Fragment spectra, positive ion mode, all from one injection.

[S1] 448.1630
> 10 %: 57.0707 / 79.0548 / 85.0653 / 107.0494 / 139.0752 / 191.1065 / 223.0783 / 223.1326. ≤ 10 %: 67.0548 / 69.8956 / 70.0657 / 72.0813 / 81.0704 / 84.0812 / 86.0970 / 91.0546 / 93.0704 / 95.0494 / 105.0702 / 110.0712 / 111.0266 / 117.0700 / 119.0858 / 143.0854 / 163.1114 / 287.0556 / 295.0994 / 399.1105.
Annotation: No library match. No formula scored well. By mass alone: 107.0494 C7H7O+, 91.0546 C7H7+, 85.0653 C5H9O+, 79.0548 C6H7+. Energy setting: 27.5.

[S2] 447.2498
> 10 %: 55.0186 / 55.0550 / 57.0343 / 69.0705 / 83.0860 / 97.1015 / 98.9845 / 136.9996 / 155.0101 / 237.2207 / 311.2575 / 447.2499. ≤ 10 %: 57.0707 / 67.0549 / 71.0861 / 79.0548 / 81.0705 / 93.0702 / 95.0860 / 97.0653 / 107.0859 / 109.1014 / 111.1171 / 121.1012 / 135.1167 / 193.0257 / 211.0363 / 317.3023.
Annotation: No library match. Ranked ion formulas (unconfirmed): C22H40O7P+ 0.31. By mass alone: 135.1167 C10H15+, 121.1012 C9H13+, 111.1171 C8H15+, 97.1015 C7H13+, 95.0860 C7H11+, 93.0702 C7H9+, 83.0860 C6H11+, 81.0705 C6H9+, 79.0548 C6H7+, 71.0861 C5H11+, 69.0705 C5H9+, 67.0549 C5H7+, 57.0343 C3H5O+, 55.0550 C4H7+. Energy setting: 27.5.

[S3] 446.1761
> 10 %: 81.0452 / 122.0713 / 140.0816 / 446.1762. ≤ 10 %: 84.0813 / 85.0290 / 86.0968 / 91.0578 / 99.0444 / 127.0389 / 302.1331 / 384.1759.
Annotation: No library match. Ranked ion formulas (unconfirmed): C18H28N3O10+ 0.64. Under C18H28N3O10+: fragments: 140.0816 C6H10N3O+, 122.0713 C6H8N3+, 81.0452 C4H5N2+. Mass differences fit C12H20O10 to 122.0713. Energy setting: 27.5.

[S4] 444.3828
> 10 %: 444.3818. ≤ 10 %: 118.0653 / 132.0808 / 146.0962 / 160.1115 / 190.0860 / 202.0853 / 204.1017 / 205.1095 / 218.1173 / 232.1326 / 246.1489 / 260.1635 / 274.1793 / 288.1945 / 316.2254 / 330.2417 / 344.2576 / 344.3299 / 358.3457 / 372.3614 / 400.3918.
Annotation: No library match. Ranked ion formulas (unconfirmed): C29H50NO2+ 0.88. Top candidate: [M+H]+ of C29H49NO2. Under C29H50NO2+: fragments: 344.2576 C22H34NO2+, 246.1489 C15H20NO2+, 232.1326 C14H18NO2+, 218.1173 C13H16NO2+, 204.1017 C12H14NO2+, 190.0860 C11H12NO2+, 160.1115 C11H14N+, 146.0962 C10H12N+, 132.0808 C9H10N+, 118.0653 C8H8N+. Energy setting: 27.5.

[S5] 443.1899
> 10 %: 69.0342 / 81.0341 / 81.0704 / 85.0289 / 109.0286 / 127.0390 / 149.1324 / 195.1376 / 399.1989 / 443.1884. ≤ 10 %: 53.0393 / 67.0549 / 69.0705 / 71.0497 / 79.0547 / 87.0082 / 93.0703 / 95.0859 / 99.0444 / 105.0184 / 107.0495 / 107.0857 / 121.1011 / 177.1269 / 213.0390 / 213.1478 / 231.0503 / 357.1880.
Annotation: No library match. Ranked ion formulas (unconfirmed): C19H32NaO10+ 0.09. By mass alone: 149.1324 C11H17+, 127.0390 C6H7O3+, 121.1011 C9H13+, 109.0286 C6H5O2+, 107.0857 C8H11+, 107.0495 C7H7O+, 105.0184 C3H5O4+, 99.0444 C5H7O2+, 95.0859 C7H11+, 93.0703 C7H9+, 87.0082 C3H3O3+, 85.0289 C4H5O2+, 81.0704 C6H9+, 81.0341 C5H5O+, 79.0547 C6H7+, 71.0497 C4H7O+, 69.0705 C5H9+, 69.0342 C4H5O+, 67.0549 C5H7+, 53.0393 C4H5+. Energy setting: 27.5.

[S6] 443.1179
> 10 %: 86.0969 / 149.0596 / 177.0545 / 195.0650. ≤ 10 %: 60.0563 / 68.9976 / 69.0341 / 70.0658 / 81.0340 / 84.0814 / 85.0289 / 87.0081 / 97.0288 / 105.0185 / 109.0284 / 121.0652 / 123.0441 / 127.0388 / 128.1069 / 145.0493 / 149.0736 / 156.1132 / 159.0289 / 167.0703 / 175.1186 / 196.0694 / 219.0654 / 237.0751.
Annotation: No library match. No formula scored well. By mass alone: 109.0284 C6H5O2+, 97.0288 C5H5O2+, 86.0969 C5H12N+, 85.0289 C4H5O2+, 81.0340 C5H5O+, 70.0658 C4H8N+. Energy setting: 27.5.

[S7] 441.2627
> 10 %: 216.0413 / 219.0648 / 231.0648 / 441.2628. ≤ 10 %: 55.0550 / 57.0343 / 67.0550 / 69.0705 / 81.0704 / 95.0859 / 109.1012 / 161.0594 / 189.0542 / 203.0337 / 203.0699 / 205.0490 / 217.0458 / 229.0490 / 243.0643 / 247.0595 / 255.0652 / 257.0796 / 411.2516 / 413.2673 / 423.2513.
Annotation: Best ion formula, uncertain: C27H37O5+. Estimated probability 0.66. Energy setting: 27.5.
Peaks:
  67.0550 C5H7+
  81.0704 C6H9+
  95.0859 C7H11+
  189.0542 C11H9O3+
  205.0490 C11H9O4+
  216.0413 C12H8O4+•
  219.0648 C12H11O4+
  231.0648 C13H11O4+
  255.0652 C15H11O4+ loss of C12H26O
  441.2628 C27H37O5+ (precursor)

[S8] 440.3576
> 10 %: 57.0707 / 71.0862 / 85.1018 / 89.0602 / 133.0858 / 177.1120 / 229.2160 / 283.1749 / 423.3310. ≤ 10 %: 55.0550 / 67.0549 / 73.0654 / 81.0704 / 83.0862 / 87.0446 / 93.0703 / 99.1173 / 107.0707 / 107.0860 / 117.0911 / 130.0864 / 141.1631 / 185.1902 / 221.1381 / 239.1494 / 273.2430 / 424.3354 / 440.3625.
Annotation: Tentatively CCCCCCCCCCOCCOCCOCCOCCOCCOCCO or a related isomer (C22H46O7, [M+NH4]+). Likely class: Organooxygen compounds. Estimated probability 0.63. Energy setting: 27.5.
Ranked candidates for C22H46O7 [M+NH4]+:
  0.63 CCCCCCCCCCOCCOCCOCCOCCOCCOCCO
  0.06 CC(C)CCCCCCCOCCOCCOCCOCCOCCOCCO
  0.31 not listed
Peaks:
  57.0707 C4H9+
  71.0862 C5H11+
  73.0654 C4H9O+
  83.0862 C6H11+
  85.1018 C6H13+
  89.0602 C4H9O2+
  133.0858 C6H13O3+
  141.1631 C10H21+
  177.1120 C8H17O4+
  185.1902 C12H25O+
  229.2160 C14H29O2+
  283.1749 C12H27O7+ loss of C10H23N
  423.3310 C22H47O7+ loss of NH3
  440.3625 C22H50NO7+ (precursor)

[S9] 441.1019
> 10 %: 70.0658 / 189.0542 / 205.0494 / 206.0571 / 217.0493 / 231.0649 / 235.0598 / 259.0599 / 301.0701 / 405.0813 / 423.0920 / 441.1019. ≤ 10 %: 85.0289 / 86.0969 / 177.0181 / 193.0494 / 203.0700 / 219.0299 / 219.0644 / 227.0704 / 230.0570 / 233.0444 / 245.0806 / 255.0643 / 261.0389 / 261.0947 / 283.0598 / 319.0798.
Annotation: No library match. Ranked ion formulas (unconfirmed): C13H22N4O11P+ 0.29. Mass differences fit H2O to 423.0920, 2 H2O to 405.0813. By mass alone: 86.0969 C5H12N+, 85.0289 C4H5O2+, 70.0658 C4H8N+. Energy setting: 27.5.

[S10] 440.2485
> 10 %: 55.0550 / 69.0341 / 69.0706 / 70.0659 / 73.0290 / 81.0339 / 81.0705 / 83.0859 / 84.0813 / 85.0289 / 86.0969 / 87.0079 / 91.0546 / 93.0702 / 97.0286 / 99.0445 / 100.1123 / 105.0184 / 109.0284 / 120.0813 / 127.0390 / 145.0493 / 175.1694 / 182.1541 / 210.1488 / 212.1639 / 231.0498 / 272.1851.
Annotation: Best ion formula, uncertain: C19H38NO10+. Estimated probability 0.83. Energy setting: 27.5.
Peaks:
  55.0550 C4H7+
  69.0341 C4H5O+
  69.0706 C5H9+
  73.0290 C3H5O2+
  81.0339 C5H5O+
  81.0705 C6H9+
  83.0859 C6H11+
  85.0289 C4H5O2+
  87.0079 C3H3O3+
  91.0546 C7H7+
  93.0702 C7H9+
  97.0286 C5H5O2+
  99.0445 C5H7O2+
  105.0184 C3H5O4+
  109.0284 C6H5O2+
  127.0390 C6H7O3+
  145.0493 C6H9O4+
  175.1694 C10H23O2+
  182.1541 C11H20NO+
  210.1488 C12H20NO2+
  212.1639 C12H22NO2+
  231.0498 C9H11O7+
  272.1851 C14H26NO4+ loss of C5H12O6

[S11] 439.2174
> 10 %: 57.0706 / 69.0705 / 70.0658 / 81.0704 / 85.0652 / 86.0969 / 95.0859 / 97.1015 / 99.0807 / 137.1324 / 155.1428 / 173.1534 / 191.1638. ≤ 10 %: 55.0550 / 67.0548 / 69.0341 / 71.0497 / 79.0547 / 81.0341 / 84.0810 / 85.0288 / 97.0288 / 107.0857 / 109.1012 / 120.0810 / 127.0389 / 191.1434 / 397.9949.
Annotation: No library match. No formula scored well. By mass alone: 137.1324 C10H17+, 127.0389 C6H7O3+, 120.0810 C8H10N+, 109.1012 C8H13+, 99.0807 C6H11O+, 97.1015 C7H13+, 97.0288 C5H5O2+, 95.0859 C7H11+, 86.0969 C5H12N+, 85.0652 C5H9O+, 85.0288 C4H5O2+, 84.0810 C5H10N+, 81.0704 C6H9+, 81.0341 C5H5O+, 79.0547 C6H7+, 70.0658 C4H8N+, 69.0705 C5H9+, 69.0341 C4H5O+, 67.0548 C5H7+, 57.0706 C4H9+. Energy setting: 27.5.

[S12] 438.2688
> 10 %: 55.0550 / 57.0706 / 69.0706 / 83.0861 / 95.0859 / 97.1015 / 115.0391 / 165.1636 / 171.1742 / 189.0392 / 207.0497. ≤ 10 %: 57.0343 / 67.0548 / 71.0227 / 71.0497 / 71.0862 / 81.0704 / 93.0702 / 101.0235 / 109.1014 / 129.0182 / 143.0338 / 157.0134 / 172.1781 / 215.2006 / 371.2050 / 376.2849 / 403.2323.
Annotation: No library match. No formula scored well. By mass alone: 165.1636 C12H21+, 157.0134 C6H5O5+, 115.0391 C5H7O3+, 109.1014 C8H13+, 101.0235 C4H5O3+, 97.1015 C7H13+, 95.0859 C7H11+, 83.0861 C6H11+, 81.0704 C6H9+, 69.0706 C5H9+, 57.0706 C4H9+. Energy setting: 27.5.

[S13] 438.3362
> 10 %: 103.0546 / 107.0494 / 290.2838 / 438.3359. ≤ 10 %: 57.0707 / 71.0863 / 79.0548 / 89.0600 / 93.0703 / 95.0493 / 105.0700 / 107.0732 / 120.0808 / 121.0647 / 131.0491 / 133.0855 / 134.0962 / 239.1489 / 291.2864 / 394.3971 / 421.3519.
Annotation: Best ion formula, uncertain: C29H44NO2+. Estimated probability 0.82. Energy setting: 27.5.
Peaks:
  79.0548 C6H7+
  103.0546 C8H7+
  105.0700 C8H9+
  107.0494 C7H7O+
  120.0808 C8H10N+
  131.0491 C9H7O+
  134.0962 C9H12N+
  290.2838 C20H36N+ loss of C9H8O2
  438.3359 C29H44NO2+ (precursor)

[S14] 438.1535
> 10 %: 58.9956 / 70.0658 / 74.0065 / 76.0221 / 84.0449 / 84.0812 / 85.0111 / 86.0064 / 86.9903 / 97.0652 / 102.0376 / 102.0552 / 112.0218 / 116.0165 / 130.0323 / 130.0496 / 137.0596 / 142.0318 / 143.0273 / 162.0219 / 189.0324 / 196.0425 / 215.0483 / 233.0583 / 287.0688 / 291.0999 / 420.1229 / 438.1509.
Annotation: C16H28N3O9S+; most likely C16H27N3O9S as [M+H]+. No structure assigned. Estimated probability 0.77. Energy setting: 27.5.
Peaks:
  58.9956 C2H3S+
  70.0658 C4H8N+
  74.0065 C2H4NS+
  76.0221 C2H6NS+
  84.0449 C4H6NO+
  84.0812 C5H10N+
  85.0111 C4H5S+
  86.0064 C3H4NS+
  86.9903 C3H3OS+
  97.0652 C6H9O+
  102.0376 C4H8NS+
  102.0552 C4H8NO2+
  112.0218 C5H6NS+
  116.0165 C4H6NOS+
  130.0323 C5H8NOS+
  130.0496 C5H8NO3+
  137.0596 C8H9O2+
  142.0318 C6H8NOS+
  143.0273 C5H7N2OS+
  162.0219 C5H8NO3S+
  196.0425 C9H10NO2S+
  215.0483 C8H11N2O3S+
  438.1509 C16H28N3O9S+ (precursor)

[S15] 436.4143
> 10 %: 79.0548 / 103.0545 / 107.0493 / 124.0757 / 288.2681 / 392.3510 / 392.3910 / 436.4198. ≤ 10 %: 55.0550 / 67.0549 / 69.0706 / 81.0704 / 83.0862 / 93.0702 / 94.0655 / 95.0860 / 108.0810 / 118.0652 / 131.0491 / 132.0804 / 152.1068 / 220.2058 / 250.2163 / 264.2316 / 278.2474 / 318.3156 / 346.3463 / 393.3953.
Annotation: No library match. Ranked ion formulas (unconfirmed): C28H54NO2+ 0.76. Under C28H54NO2+: fragment formulas: 392.3910 C26H50NO+, 318.3156 C22H40N+, 250.2163 C16H28NO+, 152.1068 C9H14NO+, 124.0757 C7H10NO+, 118.0652 C8H8N+, 107.0493 C7H7O+, 103.0545 C8H7+, 93.0702 C7H9+, 79.0548 C6H7+, 67.0549 C5H7+. Energy setting: 27.5.

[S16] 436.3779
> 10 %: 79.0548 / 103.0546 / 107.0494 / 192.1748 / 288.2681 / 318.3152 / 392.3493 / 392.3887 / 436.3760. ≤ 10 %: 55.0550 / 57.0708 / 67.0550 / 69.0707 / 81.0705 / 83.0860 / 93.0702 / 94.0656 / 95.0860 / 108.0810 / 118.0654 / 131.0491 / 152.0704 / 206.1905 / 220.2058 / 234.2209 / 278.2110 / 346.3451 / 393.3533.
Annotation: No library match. No formula scored well. Mass differences fit CO2 to 392.3887. By mass alone: 107.0494 C7H7O+, 103.0546 C8H7+, 81.0705 C6H9+, 79.0548 C6H7+. Energy setting: 27.5.

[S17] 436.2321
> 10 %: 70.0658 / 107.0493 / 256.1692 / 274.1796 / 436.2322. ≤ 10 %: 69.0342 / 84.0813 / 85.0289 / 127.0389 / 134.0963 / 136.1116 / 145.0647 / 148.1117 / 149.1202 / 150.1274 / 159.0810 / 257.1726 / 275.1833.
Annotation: C23H34NO7+; most likely C23H33NO7 as [M+H]+. No structure assigned. Estimated probability 0.75. Energy setting: 27.5.
Peaks:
  69.0342 C4H5O+
  70.0658 C4H8N+
  85.0289 C4H5O2+
  107.0493 C7H7O+
  127.0389 C6H7O3+
  145.0647 C10H9O+
  150.1274 C10H16N+
  256.1692 C17H22NO+ loss of C6H12O6
  274.1796 C17H24NO2+ loss of C6H10O5
  436.2322 C23H34NO7+ (precursor)

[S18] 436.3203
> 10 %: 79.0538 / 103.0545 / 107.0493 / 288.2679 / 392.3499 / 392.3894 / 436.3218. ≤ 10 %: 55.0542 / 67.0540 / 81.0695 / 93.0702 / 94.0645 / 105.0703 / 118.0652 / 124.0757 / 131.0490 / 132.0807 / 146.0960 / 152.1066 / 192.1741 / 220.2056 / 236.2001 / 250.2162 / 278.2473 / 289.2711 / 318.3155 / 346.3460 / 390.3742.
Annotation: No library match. No formula scored well. By mass alone: 132.0807 C9H10N+, 124.0757 C7H10NO+, 118.0652 C8H8N+, 107.0493 C7H7O+, 105.0703 C8H9+, 103.0545 C8H7+, 79.0538 C6H7+. Energy setting: 27.5.

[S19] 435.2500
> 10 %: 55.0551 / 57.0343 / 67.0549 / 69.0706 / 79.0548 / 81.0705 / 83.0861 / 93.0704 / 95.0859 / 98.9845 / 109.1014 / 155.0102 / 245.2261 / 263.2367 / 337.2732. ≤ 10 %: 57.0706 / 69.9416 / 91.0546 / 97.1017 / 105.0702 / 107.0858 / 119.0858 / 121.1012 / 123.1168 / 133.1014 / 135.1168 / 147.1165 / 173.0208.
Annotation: Tentatively the lipid LPA 18:2 (C21H39O7P, [M+H]+). Estimated probability 0.51. Energy setting: 27.5.
Peaks:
  55.0551 C4H7+
  57.0343 C3H5O+
  57.0706 C4H9+
  67.0549 C5H7+
  69.0706 C5H9+
  79.0548 C6H7+
  81.0705 C6H9+
  83.0861 C6H11+
  91.0546 C7H7+
  93.0704 C7H9+
  95.0859 C7H11+
  97.1017 C7H13+
  98.9845 H4O4P+
  105.0702 C8H9+
  107.0858 C8H11+
  109.1014 C8H13+
  119.0858 C9H11+
  121.1012 C9H13+
  123.1168 C9H15+
  133.1014 C10H13+
  135.1168 C10H15+
  147.1165 C11H15+
  155.0102 C3H8O5P+
  173.0208 C3H10O6P+
  245.2261 C18H29+ loss of C3H11O7P
  263.2367 C18H31O+ loss of C3H9O6P
  337.2732 C21H37O3+ loss of H3PO4

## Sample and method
Study organism: Coriandrum sativum
Acquired on: Q Exactive
Study: Reference metabolome of Coriandrum sativum, several tissues, redundant spectra removed
